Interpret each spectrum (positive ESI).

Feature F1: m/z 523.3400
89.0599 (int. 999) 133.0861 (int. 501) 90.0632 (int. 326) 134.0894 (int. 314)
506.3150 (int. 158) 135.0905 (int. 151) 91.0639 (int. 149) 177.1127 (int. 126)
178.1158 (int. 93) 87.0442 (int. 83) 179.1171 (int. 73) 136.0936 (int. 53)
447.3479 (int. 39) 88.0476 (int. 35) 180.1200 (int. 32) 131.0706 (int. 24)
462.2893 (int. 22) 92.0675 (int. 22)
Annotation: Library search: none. No confident formula. Low-mass fragments fit 133.0861 C6H13O3+, 89.0599 C4H9O2+, 87.0442 C4H7O2+. Retention 255 s.

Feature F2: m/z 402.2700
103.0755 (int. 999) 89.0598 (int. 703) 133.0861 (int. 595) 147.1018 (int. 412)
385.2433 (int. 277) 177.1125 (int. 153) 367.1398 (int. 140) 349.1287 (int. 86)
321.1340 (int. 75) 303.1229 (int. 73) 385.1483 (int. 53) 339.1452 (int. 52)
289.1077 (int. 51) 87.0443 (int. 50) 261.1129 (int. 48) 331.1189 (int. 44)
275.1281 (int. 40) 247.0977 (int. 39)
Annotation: Tentatively COCCOCCOCCOCCOCCOCCOCCOCCO or a related isomer (C17H36O9, [M+NH4]+). Estimated probability 0.52. Retention 254 s.
Possible structures for C17H36O9 [M+NH4]+ (probability): COCCOCCOCCOCCOCCOCCOCCOCCO 35%; none of these 65%
Peak assignments: m/z 87.0443 C4H7O2+; m/z 89.0598 C4H9O2+; m/z 103.0755 C5H11O2+; m/z 133.0861 C6H13O3+; m/z 147.1018 C7H15O3+; m/z 177.1125 C8H17O4+; m/z 385.2433 C17H37O9+

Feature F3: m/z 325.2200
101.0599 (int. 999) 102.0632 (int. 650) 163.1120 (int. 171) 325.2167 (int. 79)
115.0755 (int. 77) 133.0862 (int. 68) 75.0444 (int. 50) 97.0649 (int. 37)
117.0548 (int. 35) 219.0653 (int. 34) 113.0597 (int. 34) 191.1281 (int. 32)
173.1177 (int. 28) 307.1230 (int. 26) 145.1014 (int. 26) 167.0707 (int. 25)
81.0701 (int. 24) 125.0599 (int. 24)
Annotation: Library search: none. No confident formula. Low-mass fragments fit 163.1120 C11H15O+, 115.0755 C6H11O2+, 101.0599 C5H9O2+. Retention 260 s.

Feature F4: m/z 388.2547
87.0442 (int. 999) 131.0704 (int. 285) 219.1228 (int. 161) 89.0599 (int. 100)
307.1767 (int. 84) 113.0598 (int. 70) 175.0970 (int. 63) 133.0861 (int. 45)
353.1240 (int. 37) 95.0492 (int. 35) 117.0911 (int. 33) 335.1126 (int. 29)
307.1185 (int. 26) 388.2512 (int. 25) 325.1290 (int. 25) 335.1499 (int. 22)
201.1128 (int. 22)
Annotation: Tentatively Octaethylene glycol, OCCOCCOCCOCCOCCOCCOCCOCCO (C16H34O9, [M+NH4]+). Estimated probability 0.55. Retention 258 s.
Possible structures for C16H34O9 [M+NH4]+ (probability): Octaethylene glycol, OCCOCCOCCOCCOCCOCCOCCOCCO 55%; none of these 45%
Peak assignments: m/z 87.0442 C4H7O2+; m/z 89.0599 C4H9O2+; m/z 113.0598 C6H9O2+; m/z 131.0704 C6H11O3+; m/z 133.0861 C6H13O3+; m/z 175.0970 C8H15O4+; m/z 388.2512 precursor

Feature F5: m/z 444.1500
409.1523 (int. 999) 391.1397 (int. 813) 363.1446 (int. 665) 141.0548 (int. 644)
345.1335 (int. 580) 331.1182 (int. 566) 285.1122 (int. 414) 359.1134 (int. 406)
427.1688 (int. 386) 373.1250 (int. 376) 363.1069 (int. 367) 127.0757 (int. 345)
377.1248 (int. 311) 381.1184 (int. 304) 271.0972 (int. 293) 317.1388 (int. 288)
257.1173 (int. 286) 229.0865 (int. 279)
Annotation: Likely formula C19H22O11 ([M+NH4]+, ion C19H26NO11+). Estimated probability 0.90. Retention 255 s.
Peak assignments: m/z 127.0757 C7H11O2+; m/z 141.0548 C7H9O3+; m/z 229.0865 C14H13O3+; m/z 257.1173 C16H17O3+; m/z 271.0972 C16H15O4+; m/z 285.1122 C17H17O4+; m/z 317.1388 C18H21O5+; m/z 331.1182 C18H19O6+; m/z 363.1069 C18H19O8+; m/z 381.1184 C18H21O9+

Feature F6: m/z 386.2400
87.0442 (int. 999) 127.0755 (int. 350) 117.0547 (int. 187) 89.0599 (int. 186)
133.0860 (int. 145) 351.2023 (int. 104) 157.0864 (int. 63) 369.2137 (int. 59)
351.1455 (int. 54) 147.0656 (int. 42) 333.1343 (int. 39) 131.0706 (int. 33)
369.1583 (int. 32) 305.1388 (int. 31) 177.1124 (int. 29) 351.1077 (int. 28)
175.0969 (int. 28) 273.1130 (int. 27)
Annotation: Likely formula C16H32O9 ([M+NH4]+, ion C16H36NO9+). Estimated probability 0.89. Retention 257 s.
Peak assignments: m/z 87.0442 C4H7O2+; m/z 89.0599 C4H9O2+; m/z 117.0547 C5H9O3+; m/z 127.0755 C7H11O2+; m/z 133.0860 C6H13O3+; m/z 147.0656 C6H11O4+; m/z 157.0864 C8H13O3+; m/z 351.2023 C16H31O8+

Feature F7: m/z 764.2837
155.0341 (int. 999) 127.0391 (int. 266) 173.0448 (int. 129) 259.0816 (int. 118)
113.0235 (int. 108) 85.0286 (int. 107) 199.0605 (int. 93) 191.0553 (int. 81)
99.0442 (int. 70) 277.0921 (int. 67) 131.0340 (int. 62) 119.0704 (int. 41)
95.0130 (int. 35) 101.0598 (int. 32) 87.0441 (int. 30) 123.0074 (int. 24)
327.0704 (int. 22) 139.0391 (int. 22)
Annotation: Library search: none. No confident formula. Low-mass fragments fit 173.0448 C7H9O5+, 155.0341 C7H7O4+, 131.0340 C5H7O4+, 127.0391 C6H7O3+, 113.0235 C5H5O3+, 99.0442 C5H7O2+, 85.0286 C4H5O2+. Retention 259 s.

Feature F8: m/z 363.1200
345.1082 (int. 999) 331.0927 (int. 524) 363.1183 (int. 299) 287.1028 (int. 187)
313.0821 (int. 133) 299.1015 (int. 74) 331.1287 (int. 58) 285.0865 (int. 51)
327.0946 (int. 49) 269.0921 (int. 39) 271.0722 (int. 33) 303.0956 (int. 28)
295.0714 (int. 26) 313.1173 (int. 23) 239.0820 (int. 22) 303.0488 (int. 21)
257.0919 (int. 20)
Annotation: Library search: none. Tentative formulas, best first: C17H19N2O7+, score 0.30. Neutral losses: H2O to 345.1082, CH4O to 331.0927. Retention 257 s.

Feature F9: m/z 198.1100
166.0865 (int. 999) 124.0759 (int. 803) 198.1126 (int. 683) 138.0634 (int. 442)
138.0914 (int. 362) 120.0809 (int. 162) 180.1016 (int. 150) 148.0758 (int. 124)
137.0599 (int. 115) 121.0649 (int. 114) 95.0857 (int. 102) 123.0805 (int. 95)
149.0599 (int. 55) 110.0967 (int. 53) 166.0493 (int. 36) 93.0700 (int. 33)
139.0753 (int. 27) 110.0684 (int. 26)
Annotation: Likely formula C10H15NO3 ([M+H]+, ion C10H16NO3+). Estimated probability 0.80. Retention 256 s.
Peak assignments: m/z 95.0857 C7H11+; m/z 110.0967 C7H12N+; m/z 120.0809 C8H10N+; m/z 121.0649 C8H9O+; m/z 123.0805 C8H11O+; m/z 124.0759 C7H10NO+; m/z 137.0599 C8H9O2+; m/z 138.0914 C8H12NO+; m/z 148.0758 C9H10NO+; m/z 149.0599 C9H9O2+; m/z 166.0865 C9H12NO2+; m/z 180.1016 C10H14NO2+; m/z 198.1126 precursor

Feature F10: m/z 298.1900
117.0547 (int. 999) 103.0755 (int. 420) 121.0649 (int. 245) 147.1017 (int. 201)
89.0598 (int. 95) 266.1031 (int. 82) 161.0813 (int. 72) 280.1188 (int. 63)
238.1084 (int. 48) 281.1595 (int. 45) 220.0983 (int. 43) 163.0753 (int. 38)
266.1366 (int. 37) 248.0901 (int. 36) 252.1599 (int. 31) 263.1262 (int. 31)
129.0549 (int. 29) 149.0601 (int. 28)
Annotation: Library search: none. No confident formula. Low-mass fragments fit 147.1017 C7H15O3+, 121.0649 C8H9O+, 103.0755 C5H11O2+, 89.0598 C4H9O2+. Retention 257 s.

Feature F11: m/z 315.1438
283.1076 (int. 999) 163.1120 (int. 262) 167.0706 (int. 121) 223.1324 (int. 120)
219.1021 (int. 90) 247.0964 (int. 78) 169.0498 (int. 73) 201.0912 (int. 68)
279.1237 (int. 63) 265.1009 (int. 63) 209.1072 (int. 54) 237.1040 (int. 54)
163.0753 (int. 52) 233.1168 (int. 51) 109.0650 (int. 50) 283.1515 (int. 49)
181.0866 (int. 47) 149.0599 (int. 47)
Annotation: Probably not a sample metabolite as such: calcium adduct ion, CaC9H27N2O7+. Estimated probability 0.56. Retention 258 s.

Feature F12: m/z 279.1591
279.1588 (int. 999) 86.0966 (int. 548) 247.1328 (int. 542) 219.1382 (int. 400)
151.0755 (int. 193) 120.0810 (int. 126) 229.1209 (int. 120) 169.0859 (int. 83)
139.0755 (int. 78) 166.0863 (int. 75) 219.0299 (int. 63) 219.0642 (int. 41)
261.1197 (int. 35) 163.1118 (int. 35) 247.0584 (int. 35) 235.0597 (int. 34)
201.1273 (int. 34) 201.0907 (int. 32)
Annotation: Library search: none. No confident formula. Neutral losses: CH4O to 247.1328, C2H4O2 to 219.1382. Low-mass fragments fit 163.1118 C11H15O+, 151.0755 C9H11O2+, 139.0755 C8H11O2+, 120.0810 C8H10N+, 86.0966 C5H12N+. Retention 259 s.

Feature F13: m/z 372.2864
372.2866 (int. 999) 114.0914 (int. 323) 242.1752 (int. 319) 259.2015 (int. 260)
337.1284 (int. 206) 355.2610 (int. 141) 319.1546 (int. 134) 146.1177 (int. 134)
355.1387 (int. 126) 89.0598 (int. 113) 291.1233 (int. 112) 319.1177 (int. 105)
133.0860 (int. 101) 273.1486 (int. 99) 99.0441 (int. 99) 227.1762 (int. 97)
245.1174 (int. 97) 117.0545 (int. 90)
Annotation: Likely formula C19H37N3O4 ([M+H]+, ion C19H38N3O4+). Retention 258 s.

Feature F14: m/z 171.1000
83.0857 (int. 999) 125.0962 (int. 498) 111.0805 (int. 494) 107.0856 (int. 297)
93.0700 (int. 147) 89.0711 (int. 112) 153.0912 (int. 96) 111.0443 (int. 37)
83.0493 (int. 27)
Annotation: Likely formula C9H14O3 ([M+H]+, ion C9H15O3+). Estimated probability 0.78. Retention 257 s.
Peak assignments: m/z 83.0857 C6H11+; m/z 93.0700 C7H9+; m/z 107.0856 C8H11+; m/z 111.0805 C7H11O+; m/z 125.0962 C8H13O+; m/z 153.0912 C9H13O2+

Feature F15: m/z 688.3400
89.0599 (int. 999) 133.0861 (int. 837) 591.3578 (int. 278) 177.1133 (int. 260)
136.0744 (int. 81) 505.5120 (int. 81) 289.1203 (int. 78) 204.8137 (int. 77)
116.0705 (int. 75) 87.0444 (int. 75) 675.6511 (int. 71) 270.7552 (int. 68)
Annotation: Tentative composition C26H58NO17S+. Estimated probability 0.61. Retention 254 s.
Possible structures for C26H54O17S [M+NH4]+ (probability): O=S(=O)(O)OCCOCCOCCOCCOCCOCCOCCOCCOCCOCCOCCOCCOCCO 49%; none of these 51%
Peak assignments: m/z 87.0444 C4H7O2+; m/z 89.0599 C4H9O2+; m/z 133.0861 C6H13O3+; m/z 591.3578 C26H55O14+

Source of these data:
Source given for the study: environmental samples
Instrument: Q Exactive
Sample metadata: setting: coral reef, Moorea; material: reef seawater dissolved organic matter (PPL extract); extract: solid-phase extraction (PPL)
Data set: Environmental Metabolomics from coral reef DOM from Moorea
